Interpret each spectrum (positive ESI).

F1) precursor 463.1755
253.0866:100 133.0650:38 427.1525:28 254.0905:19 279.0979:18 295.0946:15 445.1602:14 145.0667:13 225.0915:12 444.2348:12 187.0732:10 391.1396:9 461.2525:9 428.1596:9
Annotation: Mass differences fit 2 H2O to 427.1525. tR 272 s.

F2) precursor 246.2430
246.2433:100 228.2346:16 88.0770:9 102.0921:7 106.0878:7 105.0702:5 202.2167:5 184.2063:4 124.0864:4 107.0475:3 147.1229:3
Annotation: Composition C14H32NO2+; not identified further. This scan alone may not settle the call. tR 274 s.

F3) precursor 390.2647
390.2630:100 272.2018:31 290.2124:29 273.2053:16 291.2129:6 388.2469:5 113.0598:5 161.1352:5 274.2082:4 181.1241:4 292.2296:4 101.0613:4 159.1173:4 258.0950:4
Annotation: Likely formula C23H35NO4 ([M+H]+, ion C23H36NO4+). (p = 0.77). tR 273 s.
Peak assignments: 113.0598 C6H9O2+; 159.1173 C12H15+; 272.2018 C18H26NO+; 290.2124 C18H28NO2+; 390.2630 C23H36NO4+ (precursor)

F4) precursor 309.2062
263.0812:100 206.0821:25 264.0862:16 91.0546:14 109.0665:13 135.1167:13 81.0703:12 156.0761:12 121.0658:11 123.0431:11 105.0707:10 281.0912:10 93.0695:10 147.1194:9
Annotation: Best ion formula, uncertain: C18H29O4+. This scan alone may not settle the call. Much of the strong signal is not assigned to this ion. tR 246 s.

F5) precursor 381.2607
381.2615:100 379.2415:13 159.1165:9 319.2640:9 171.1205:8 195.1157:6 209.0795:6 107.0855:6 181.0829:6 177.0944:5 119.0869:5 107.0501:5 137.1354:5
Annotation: Best ion formula, uncertain: C20H38NaO5+. This scan alone may not settle the call. tR 305 s.

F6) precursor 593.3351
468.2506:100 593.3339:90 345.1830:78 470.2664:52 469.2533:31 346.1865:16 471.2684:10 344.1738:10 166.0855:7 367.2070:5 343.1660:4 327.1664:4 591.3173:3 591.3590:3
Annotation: Tentatively Urobilinogen, CCC1=C(C)C(Cc2[nH]c(Cc3[nH]c(CC4NC(=O)C(C)=C4CC)c(C)c3CCC(=O)O)c(CCC(=O)O)c2C)NC1=O (C33H44N4O6, [M+H]+). (p = 0.58). tR 249 s.
Possible structures for C33H44N4O6 [M+H]+ (probability): Urobilinogen, CCC1=C(C)C(Cc2[nH]c(Cc3[nH]c(CC4NC(=O)C(C)=C4CC)c(C)c3CCC(=O)O)c(CCC(=O)O)c2C)NC1=O 0.58; CCC=C(C)C(Cc1[nH]c(C=C2N=C(CC3NC(=O)C(C)=C3CC)C(C)=C2CCC(=O)O)c(CCC(=O)O)c1C)NC=O 0.04; CCC1=C(C)C(Cc2[nH]c(Cc3[nH]c(CC4NC(=O)C(CC)=C4C)c(C)c3CCC(=O)O)c(CCC(=O)O)c2C)NC1=O 0.04; not listed 0.34
Peak assignments: 345.1830 C19H25N2O4+; 367.2070 C27H27O+; 468.2506 C26H34N3O5+; 470.2664 C26H36N3O5+; 593.3339 C33H45N4O6+ (precursor)

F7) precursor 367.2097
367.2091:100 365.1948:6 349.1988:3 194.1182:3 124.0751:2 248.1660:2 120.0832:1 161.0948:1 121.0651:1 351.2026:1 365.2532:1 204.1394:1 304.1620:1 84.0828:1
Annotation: Best ion formula, uncertain: C18H32NaO6+. tR 245 s.

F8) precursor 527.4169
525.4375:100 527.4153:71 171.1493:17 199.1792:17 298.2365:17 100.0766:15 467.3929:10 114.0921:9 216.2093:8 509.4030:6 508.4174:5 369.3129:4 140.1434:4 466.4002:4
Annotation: Best ion formula, uncertain: C28H55N4O5+. tR 264 s.

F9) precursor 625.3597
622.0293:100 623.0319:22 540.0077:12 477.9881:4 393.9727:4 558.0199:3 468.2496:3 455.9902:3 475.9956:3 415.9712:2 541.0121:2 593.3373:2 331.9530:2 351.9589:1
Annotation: Best ion formula, uncertain: C34H49N4O7+. This scan alone may not settle the call. Much of the strong signal is not assigned to this ion. tR 254 s.

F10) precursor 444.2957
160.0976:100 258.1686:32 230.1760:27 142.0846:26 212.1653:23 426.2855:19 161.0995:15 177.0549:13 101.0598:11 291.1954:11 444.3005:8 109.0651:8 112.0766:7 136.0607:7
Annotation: Best ion formula, uncertain: C23H42NO7+. This scan alone may not settle the call. (p = 0.87). tR 248 s.
Peak assignments: 101.0598 C5H9O2+; 109.0651 C7H9O+; 112.0766 C6H10NO+; 136.0607 C4H10NO4+; 160.0976 C7H14NO3+; 177.0549 C10H9O3+; 212.1653 C12H22NO2+; 230.1760 C12H24NO3+; 426.2855 C23H40NO6+ loss of H2O; 444.3005 C23H42NO7+ (precursor)

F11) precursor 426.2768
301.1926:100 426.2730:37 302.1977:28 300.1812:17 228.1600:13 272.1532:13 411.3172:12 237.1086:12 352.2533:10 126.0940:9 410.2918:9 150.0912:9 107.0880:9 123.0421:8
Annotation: No annotation. tR 270 s.

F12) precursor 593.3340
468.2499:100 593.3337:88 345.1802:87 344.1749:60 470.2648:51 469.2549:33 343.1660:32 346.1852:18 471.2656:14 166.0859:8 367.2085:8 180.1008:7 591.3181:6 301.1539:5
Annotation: Likely formula C33H44N4O6 ([M+H]+, ion C33H45N4O6+). (p = 0.83). tR 249 s.
Possible structures for C33H44N4O6 [M+H]+ (probability): CCC1=C(C)C(=O)NC1CC1=NC(=Cc2[nH]c(CC3NC(=O)C(CC)C3C)c(C)c2CCC(=O)O)C(CCC(=O)O)=C1C (in silico) 0.12; CCC=C(C)C(Cc1[nH]c(C=C2N=C(CC3NC(=O)C(C)=C3CC)C(C)=C2CCC(=O)O)c(CCC(=O)O)c1C)NC=O 0.04; not listed 0.84
Peak assignments: 166.0859 C9H12NO2+; 301.1539 C17H21N2O3+; 343.1660 C19H23N2O4+; 344.1749 C22H22N3O+; 345.1802 C19H25N2O4+; 367.2085 C27H27O+; 468.2499 C26H34N3O5+; 470.2648 C26H36N3O5+; 593.3337 C33H45N4O6+ (precursor)

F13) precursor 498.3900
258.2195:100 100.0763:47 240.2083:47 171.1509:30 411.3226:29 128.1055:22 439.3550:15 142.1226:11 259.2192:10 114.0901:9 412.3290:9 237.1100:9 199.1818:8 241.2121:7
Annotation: Best ion formula, uncertain: C27H52N3O5+. (p = 0.82). tR 310 s.
Peak assignments: 100.0763 C5H10NO+; 142.1226 C8H16NO+; 199.1818 C11H23N2O+; 240.2083 C13H26N3O+; 411.3226 C23H43N2O4+ loss of C4H9NO; 439.3550 C25H47N2O4+ loss of C2H5NO

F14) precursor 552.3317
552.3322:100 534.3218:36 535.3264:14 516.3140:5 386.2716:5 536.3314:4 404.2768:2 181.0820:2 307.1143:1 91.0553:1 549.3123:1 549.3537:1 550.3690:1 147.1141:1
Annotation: Best ion formula, uncertain: C33H46NO6+. This scan alone may not settle the call. (p = 0.77). tR 311 s.
Peak assignments: 386.2716 C24H36NO3+; 516.3140 C33H42NO4+ loss of 2 H2O; 534.3218 C33H44NO5+ loss of H2O; 552.3322 C33H46NO6+ (precursor)

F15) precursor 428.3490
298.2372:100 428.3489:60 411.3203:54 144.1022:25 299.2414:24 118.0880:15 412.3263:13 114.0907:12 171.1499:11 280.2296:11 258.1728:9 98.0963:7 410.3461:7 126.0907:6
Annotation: Best ion formula, uncertain: C23H46N3O4+. (p = 0.82). tR 262 s.
Possible structures for C23H45N3O4 [M+H]+ (probability): CC(=O)NCCCCNCCCNC(=O)CCCCCCCCCCCCC(=O)O (in silico) 0.18; not listed 0.82
Peak assignments: 98.0963 C6H12N+; 114.0907 C6H12NO+; 126.0907 C7H12NO+; 144.1022 C7H14NO2+; 171.1499 C9H19N2O+; 298.2372 C17H32NO3+; 411.3203 C23H43N2O4+ loss of NH3; 428.3489 C23H46N3O4+ (precursor)

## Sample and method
Species: Ceratotherium simum simum
Instrument: maXis
Preparation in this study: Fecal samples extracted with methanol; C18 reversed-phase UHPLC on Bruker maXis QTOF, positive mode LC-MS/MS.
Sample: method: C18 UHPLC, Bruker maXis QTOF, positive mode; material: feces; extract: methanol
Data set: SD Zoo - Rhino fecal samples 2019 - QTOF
